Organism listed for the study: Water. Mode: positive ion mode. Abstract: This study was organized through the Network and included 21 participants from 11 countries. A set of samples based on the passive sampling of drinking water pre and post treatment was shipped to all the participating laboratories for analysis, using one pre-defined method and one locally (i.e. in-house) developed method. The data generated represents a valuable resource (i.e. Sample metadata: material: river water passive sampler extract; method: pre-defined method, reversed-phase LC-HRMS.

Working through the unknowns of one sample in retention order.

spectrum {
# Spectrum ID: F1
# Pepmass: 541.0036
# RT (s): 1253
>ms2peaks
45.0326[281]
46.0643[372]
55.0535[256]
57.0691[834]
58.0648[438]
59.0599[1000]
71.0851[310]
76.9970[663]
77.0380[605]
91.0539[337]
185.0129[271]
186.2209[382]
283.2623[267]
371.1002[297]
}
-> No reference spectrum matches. No confident formula. By mass alone: 91.0539 C7H7+, 71.0851 C5H11+, 58.0648 C3H8N+.

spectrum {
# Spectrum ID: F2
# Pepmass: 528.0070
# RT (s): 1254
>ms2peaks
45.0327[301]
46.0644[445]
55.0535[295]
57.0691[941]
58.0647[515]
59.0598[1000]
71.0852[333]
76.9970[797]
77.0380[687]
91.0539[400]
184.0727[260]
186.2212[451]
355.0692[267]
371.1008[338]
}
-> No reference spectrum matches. No confident formula. By mass alone: 91.0539 C7H7+, 71.0852 C5H11+, 58.0647 C3H8N+.

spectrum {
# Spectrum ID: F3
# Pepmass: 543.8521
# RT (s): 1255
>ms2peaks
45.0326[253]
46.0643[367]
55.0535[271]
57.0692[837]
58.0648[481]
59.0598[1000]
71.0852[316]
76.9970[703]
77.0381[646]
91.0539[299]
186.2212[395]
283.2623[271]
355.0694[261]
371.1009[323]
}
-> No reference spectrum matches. No confident formula. By mass alone: 91.0539 C7H7+, 71.0852 C5H11+, 58.0648 C3H8N+.

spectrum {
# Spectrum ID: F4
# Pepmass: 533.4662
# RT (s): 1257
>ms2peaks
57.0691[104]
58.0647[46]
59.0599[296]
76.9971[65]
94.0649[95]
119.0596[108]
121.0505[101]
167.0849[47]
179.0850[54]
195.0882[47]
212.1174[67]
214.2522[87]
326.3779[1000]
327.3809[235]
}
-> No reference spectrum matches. Ranked ion formulas (unconfirmed): C33H61N2O3+ 0.12. By mass alone: 121.0505 C5H5N4+, 94.0649 C6H8N+.

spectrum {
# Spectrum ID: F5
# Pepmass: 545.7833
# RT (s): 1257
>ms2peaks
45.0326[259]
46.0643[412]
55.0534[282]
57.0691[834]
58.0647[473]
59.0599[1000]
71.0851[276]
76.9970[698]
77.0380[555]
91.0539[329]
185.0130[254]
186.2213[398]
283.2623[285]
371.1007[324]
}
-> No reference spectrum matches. No confident formula. By mass alone: 91.0539 C7H7+.

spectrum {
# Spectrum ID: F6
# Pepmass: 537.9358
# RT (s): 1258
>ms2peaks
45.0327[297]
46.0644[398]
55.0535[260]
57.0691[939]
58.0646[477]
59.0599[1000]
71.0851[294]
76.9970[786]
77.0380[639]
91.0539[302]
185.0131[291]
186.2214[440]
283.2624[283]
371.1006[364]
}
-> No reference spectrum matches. No confident formula. By mass alone: 91.0539 C7H7+, 71.0851 C5H11+.

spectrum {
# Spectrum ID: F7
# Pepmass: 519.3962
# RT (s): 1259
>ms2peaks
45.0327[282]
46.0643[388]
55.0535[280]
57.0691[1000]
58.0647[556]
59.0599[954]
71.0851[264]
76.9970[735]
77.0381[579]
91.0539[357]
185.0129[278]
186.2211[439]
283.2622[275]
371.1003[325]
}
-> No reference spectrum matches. No confident formula. By mass alone: 91.0539 C7H7+, 71.0851 C5H11+.

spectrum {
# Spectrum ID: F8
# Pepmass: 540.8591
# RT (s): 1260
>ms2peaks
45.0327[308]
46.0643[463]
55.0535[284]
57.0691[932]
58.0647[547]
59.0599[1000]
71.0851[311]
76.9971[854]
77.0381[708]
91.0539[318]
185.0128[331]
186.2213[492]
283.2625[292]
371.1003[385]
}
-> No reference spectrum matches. No confident formula. By mass alone: 91.0539 C7H7+, 71.0851 C5H11+, 58.0647 C3H8N+.
